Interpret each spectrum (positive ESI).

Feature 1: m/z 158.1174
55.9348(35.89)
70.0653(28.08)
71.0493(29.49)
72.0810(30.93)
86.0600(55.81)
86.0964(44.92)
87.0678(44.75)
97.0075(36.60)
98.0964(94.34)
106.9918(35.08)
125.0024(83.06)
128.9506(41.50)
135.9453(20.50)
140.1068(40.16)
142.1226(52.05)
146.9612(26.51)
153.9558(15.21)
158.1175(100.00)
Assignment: Likely formula C8H15NO2 ([M+H]+, ion C8H16NO2+). Observed at 0.7 min.
Assigned peaks: m/z 70.0653 C4H8N+ (loss of C4H8O2) | m/z 71.0493 C4H7O+ (loss of C4H9NO) | m/z 72.0810 C4H10N+ (loss of C4H6O2) | m/z 86.0600 C4H8NO+ (loss of C4H8O) | m/z 86.0964 C5H12N+ (loss of C3H4O2) | m/z 98.0964 C6H12N+ (loss of C2H4O2) | m/z 140.1068 C8H14NO+ (loss of H2O) | m/z 158.1175 precursor

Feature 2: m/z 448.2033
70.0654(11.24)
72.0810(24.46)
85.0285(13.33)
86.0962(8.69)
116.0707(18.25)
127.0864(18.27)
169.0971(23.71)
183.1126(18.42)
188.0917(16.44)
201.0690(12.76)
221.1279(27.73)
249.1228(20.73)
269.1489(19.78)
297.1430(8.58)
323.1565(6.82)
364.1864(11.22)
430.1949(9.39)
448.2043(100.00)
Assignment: Fragments with one fitting formula: 169.0971 C8H13N2O2+, 116.0707 C5H10NO2+, 86.0962 C5H12N+, 85.0285 C4H5O2+, 72.0810 C4H10N+, 70.0654 C4H8N+. Possible markers: 86.0962 (leucine or isoleucine immonium), 70.0654 (proline immonium). Candidate ion formulas, none certain: C17H30N5O9+ (score 0.34, explains 92%). Observed at 0.7 min.

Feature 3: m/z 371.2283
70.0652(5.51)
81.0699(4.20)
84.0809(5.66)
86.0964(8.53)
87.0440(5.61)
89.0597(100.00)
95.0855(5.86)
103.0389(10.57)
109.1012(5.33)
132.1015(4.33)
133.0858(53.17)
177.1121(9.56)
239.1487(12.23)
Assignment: [M+H]+ of C16H34O9, probably Octaethylene glycol, OCCOCCOCCOCCOCCOCCOCCOCCO. Observed at 0.7 min.
Possible structures for C16H34O9 [M+H]+ (probability): Octaethylene glycol, OCCOCCOCCOCCOCCOCCOCCOCCO: 87% | none of these: 13%
Assigned peaks: m/z 81.0699 C6H9+ | m/z 87.0440 C4H7O2+ | m/z 89.0597 C4H9O2+ (*CCOCCO) | m/z 95.0855 C7H11+ | m/z 103.0389 C4H7O3+ | m/z 109.1012 C8H13+ | m/z 177.1121 C8H17O4+ (*CCOCCOCCOCCO) | m/z 239.1487 C10H23O6+ (*OCCOCCOCCOCCOCCO)

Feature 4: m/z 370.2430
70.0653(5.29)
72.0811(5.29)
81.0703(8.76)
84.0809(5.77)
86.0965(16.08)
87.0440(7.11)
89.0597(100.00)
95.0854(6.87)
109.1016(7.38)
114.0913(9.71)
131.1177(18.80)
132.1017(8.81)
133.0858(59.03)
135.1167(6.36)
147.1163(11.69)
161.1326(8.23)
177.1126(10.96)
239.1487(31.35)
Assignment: Ion formula probably C17H32N5O4+. This ion alone may not settle the call. Observed at 0.7 min.
Assigned peaks: m/z 70.0653 C4H8N+ | m/z 72.0811 C4H10N+ | m/z 81.0703 C6H9+ | m/z 84.0809 C5H10N+ | m/z 86.0965 C5H12N+ | m/z 87.0440 C4H7O2+ | m/z 95.0854 C7H11+ | m/z 109.1016 C8H13+ | m/z 114.0913 C6H12NO+ | m/z 131.1177 C6H15N2O+ | m/z 132.1017 C6H14NO2+ | m/z 135.1167 C10H15+ | m/z 147.1163 C11H15+ | m/z 161.1326 C12H17+

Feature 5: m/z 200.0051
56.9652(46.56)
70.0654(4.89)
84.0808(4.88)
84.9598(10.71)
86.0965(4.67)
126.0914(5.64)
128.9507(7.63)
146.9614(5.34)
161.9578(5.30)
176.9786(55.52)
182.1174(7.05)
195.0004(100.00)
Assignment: Probably not a sample metabolite as such: calcium adduct ion, CaC6H10NO2S+. Observed at 0.8 min.

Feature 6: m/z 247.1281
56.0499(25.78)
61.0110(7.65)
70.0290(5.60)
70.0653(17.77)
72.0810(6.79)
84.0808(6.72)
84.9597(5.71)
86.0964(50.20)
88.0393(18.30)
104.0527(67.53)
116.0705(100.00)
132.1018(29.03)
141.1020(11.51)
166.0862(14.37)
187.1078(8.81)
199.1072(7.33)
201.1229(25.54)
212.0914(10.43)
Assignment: [M+H]+ of C10H18N2O5; a weak lead is Asp-Ile, CCC(C)C(NC(=O)C(N)CC(=O)O)C(=O)O or something close to it. Observed at 0.7 min.
Possible structures for C10H18N2O5 [M+H]+ (probability): Asp-Ile, CCC(C)C(NC(=O)C(N)CC(=O)O)C(=O)O: 62% | aspartylleucine, CC(C)CC(NC(=O)C(N)CC(=O)O)C(=O)O: 11% | none of these: 27%
Assigned peaks: m/z 56.0499 C3H6N+ | m/z 70.0290 C3H4NO+ | m/z 70.0653 C4H8N+ | m/z 72.0810 C4H10N+ | m/z 84.0808 C5H10N+ | m/z 86.0964 C5H12N+ | m/z 88.0393 C3H6NO2+ | m/z 116.0705 C5H10NO2+ | m/z 132.1018 C6H14NO2+ | m/z 141.1020 C7H13N2O+ | m/z 166.0862 C9H12NO2+ (loss of CH7NO3) | m/z 187.1078 C8H15N2O3+ (loss of C2H4O2) | m/z 199.1072 C9H15N2O3+ (loss of CH4O2) | m/z 201.1229 C9H17N2O3+ (loss of CH2O2) | m/z 212.0914 C10H14NO4+ (loss of H2O + NH3)

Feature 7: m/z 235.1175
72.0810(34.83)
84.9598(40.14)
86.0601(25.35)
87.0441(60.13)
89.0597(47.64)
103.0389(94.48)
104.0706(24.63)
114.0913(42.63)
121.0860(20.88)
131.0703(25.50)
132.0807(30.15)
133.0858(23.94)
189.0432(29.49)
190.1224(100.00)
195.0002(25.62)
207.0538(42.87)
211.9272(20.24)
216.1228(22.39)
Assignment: Precursor loses C6H10O4 to 89.0597. Fragments with one fitting formula: 132.0807 C9H10N+, 131.0703 C6H11O3+, 121.0860 C5H13O3+, 114.0913 C6H12NO+, 104.0706 C4H10NO2+, 103.0389 C4H7O3+, 89.0597 C4H9O2+, 87.0441 C4H7O2+, 86.0601 C4H8NO+, 72.0810 C4H10N+. Possible markers: 89.0597 (polyethylene glycol unit). Observed at 0.8 min.

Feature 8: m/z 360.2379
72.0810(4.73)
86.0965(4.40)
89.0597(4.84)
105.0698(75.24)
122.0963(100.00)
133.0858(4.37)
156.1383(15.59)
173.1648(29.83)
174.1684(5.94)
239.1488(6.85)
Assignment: Ion formula probably C18H34NO6+. Observed at 0.7 min.
Assigned peaks: m/z 89.0597 C4H9O2+ | m/z 105.0698 C8H9+ | m/z 156.1383 C9H18NO+ | m/z 239.1488 C10H23O6+

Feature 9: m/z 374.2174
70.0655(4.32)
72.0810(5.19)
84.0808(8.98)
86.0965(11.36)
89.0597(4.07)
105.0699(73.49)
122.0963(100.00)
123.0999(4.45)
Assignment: Candidate ion formulas, none certain: C18H32NO7+ (score 0.72, explains 82%). If C18H32NO7+: peaks explained: 105.0699 C8H9+, 89.0597 C4H9O2+. Observed at 0.8 min.

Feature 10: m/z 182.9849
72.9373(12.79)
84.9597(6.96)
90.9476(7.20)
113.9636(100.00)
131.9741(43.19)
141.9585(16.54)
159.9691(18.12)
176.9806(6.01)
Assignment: Reads as inorganic or metal-containing ion. Observed at 0.7 min.

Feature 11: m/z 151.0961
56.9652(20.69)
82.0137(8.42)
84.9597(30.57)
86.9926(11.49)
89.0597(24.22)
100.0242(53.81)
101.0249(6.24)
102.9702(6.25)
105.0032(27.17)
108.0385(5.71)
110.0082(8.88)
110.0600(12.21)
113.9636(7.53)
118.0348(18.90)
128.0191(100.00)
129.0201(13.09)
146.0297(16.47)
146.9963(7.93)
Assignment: Likely formula C6H14O4 ([M+H]+, ion C6H15O4+). Some main peaks are unassigned, so the spectrum may be mixed. Observed at 0.8 min.

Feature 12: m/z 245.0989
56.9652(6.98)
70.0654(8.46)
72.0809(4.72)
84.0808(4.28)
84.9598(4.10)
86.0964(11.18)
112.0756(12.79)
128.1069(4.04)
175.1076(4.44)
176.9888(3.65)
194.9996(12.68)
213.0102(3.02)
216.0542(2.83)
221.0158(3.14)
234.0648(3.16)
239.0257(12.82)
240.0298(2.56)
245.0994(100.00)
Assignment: No annotation. Observed at 0.8 min.

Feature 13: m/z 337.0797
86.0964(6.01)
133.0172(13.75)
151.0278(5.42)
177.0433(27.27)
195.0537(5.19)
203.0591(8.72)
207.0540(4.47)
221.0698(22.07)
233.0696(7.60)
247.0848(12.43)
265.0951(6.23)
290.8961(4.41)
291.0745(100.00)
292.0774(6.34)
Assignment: Reads as metal adduct ion. Observed at 0.8 min.

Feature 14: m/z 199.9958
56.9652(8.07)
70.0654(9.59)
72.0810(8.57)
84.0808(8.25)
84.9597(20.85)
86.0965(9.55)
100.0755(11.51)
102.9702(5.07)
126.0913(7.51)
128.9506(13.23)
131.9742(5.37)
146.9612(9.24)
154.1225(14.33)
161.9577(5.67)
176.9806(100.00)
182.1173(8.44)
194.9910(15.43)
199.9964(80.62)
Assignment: Reads as inorganic or metal-containing ion. Observed at 0.7 min.

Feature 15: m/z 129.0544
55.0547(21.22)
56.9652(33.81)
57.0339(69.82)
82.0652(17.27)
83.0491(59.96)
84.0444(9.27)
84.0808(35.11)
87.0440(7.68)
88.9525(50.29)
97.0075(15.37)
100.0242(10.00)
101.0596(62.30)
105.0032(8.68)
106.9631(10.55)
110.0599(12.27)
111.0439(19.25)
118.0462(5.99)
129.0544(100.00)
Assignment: Precursor loses H2O to 111.0439, CO to 101.0596, CH2O2 to 83.0491, C2H2O3 to 55.0547. Fragments with one fitting formula: 111.0439 C6H7O2+, 101.0596 C5H9O2+, 87.0440 C4H7O2+, 84.0444 C4H6NO+, 83.0491 C5H7O+, 57.0339 C3H5O+, 55.0547 C4H7+. Observed at 0.8 min.

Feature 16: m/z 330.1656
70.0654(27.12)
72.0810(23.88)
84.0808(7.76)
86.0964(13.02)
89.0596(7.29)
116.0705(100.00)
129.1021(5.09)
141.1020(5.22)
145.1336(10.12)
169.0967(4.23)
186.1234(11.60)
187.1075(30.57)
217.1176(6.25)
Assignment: [M+H]+ of C14H23N3O6; a weak lead is Asp-Val-Pro, CC(C)C(NC(=O)C(N)CC(=O)O)C(=O)N1CCCC1C(=O)O or something close to it. Likely class: Carboxylic acids and derivatives. Observed at 0.7 min.
Possible structures for C14H23N3O6 [M+H]+ (probability): Asp-Val-Pro, CC(C)C(NC(=O)C(N)CC(=O)O)C(=O)N1CCCC1C(=O)O: 64% | none of these: 36%
Assigned peaks: m/z 70.0654 C4H8N+ | m/z 72.0810 C4H10N+ | m/z 84.0808 C5H10N+ | m/z 86.0964 C5H12N+ | m/z 89.0596 C4H9O2+ | m/z 116.0705 C5H10NO2+ | m/z 129.1021 C6H13N2O+ | m/z 141.1020 C7H13N2O+ | m/z 145.1336 C7H17N2O+ | m/z 169.0967 C8H13N2O2+ | m/z 186.1234 C8H16N3O2+ | m/z 187.1075 C8H15N2O3+ | m/z 217.1176 C9H17N2O4+

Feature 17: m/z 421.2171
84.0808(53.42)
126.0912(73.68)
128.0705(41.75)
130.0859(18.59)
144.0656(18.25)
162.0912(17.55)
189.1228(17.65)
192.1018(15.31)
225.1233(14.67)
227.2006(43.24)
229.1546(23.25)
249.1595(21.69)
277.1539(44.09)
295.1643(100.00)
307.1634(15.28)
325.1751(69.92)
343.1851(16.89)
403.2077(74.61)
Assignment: Likely formula C18H32N2O9 ([M+H]+, ion C18H33N2O9+). Observed at 0.8 min.
Assigned peaks: m/z 84.0808 C5H10N+ | m/z 126.0912 C7H12NO+ | m/z 128.0705 C6H10NO2+ | m/z 130.0859 C6H12NO2+ | m/z 144.0656 C6H10NO3+ | m/z 162.0912 C10H12NO+ | m/z 189.1228 C8H17N2O3+ | m/z 192.1018 C11H14NO2+ | m/z 225.1233 C11H17N2O3+ | m/z 227.2006 C14H27O2+ | m/z 229.1546 C11H21N2O3+ | m/z 277.1539 C15H21N2O3+ | m/z 295.1643 C15H23N2O4+ | m/z 325.1751 C16H25N2O5+ (loss of C2H8O4) | m/z 343.1851 C16H27N2O6+ (loss of C2H6O3) | m/z 403.2077 C18H31N2O8+ (loss of H2O)

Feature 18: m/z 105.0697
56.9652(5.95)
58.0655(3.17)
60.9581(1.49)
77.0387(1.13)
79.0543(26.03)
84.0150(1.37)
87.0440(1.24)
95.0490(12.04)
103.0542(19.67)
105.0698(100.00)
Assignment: Ion formula C8H9+; adduct and structure open. Observed at 0.7 min.

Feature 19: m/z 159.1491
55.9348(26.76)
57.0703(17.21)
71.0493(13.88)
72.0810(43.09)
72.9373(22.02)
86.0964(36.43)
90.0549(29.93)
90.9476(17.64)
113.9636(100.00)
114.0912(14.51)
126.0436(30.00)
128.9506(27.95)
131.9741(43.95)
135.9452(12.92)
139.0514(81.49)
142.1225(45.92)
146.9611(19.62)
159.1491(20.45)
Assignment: Likely formula C8H18N2O ([M+H]+, ion C8H19N2O+). Some main peaks are unassigned, so the spectrum may be mixed. Observed at 0.8 min.

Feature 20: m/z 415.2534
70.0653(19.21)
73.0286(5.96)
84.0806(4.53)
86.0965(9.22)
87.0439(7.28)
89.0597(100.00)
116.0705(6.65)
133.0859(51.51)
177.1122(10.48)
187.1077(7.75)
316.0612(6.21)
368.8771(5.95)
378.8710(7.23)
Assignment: Fragments with one fitting formula: 116.0705 C5H10NO2+, 89.0597 C4H9O2+, 87.0439 C4H7O2+, 86.0965 C5H12N+, 73.0286 C3H5O2+, 70.0653 C4H8N+. Possible markers: 89.0597 (polyethylene glycol unit), 70.0653 (proline immonium). Observed at 0.8 min.

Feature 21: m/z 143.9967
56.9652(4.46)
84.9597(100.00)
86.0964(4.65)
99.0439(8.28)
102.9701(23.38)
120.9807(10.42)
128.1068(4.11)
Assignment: Reads as inorganic or metal-containing ion. A better scan would help confirm this. Observed at 0.7 min.

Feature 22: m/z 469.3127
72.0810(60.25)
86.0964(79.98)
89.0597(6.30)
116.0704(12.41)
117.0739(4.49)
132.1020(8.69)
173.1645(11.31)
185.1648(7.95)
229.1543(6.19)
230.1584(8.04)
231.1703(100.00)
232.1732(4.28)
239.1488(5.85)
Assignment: Fragments with one fitting formula: 132.1020 C6H14NO2+, 116.0704 C5H10NO2+, 89.0597 C4H9O2+, 86.0964 C5H12N+, 72.0810 C4H10N+. Possible markers: 86.0964 (leucine or isoleucine immonium). Observed at 0.8 min.

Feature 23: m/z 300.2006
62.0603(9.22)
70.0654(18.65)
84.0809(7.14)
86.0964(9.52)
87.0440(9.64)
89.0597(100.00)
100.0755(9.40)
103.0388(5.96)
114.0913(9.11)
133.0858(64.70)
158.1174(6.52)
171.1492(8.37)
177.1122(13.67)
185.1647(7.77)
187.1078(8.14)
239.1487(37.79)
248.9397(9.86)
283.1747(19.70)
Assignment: [M+NH4]+ of C12H26O7, probably Hexaethylene glycol, OCCOCCOCCOCCOCCOCCO. Observed at 0.8 min.
Possible structures for C12H26O7 [M+NH4]+ (probability): Hexaethylene glycol, OCCOCCOCCOCCOCCOCCO: 82% | none of these: 18%
Assigned peaks: m/z 87.0440 C4H7O2+ | m/z 89.0597 C4H9O2+ (*CCOCCO) | m/z 103.0388 C4H7O3+ | m/z 158.1174 C8H16NO2+ | m/z 239.1487 C10H23O6+ (*OCCOCCOCCOCCOCCO) | m/z 283.1747 C12H27O7+ (loss of NH3)

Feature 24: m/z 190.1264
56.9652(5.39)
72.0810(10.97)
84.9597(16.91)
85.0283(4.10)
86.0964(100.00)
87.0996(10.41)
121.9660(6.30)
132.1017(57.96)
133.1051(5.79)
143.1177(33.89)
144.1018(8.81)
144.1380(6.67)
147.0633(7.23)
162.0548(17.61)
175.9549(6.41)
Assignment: Likely formula C8H16N2O3 ([M+H]+, ion C8H17N2O3+). Likely class: Carboxylic acids and derivatives. What was isolated is the M+1 isotope of that ion. Observed at 0.7 min.

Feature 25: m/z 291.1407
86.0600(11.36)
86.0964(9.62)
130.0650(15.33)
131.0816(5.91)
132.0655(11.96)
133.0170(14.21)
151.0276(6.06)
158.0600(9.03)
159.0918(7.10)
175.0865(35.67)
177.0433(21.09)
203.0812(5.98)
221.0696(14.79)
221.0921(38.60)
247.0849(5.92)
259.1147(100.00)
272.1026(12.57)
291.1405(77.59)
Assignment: Ion formula probably C11H24NaO7+. This ion alone may not settle the call. Observed at 0.8 min.

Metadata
Species: Homo sapiens
Mass spectrometer: Q Exactive
Study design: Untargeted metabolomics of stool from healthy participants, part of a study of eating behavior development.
Clinical group: healthy
Material: stool
Extract: ethanol-water (9:1)
Method: C18 RP-UHPLC, Q Exactive, positive mode
Study: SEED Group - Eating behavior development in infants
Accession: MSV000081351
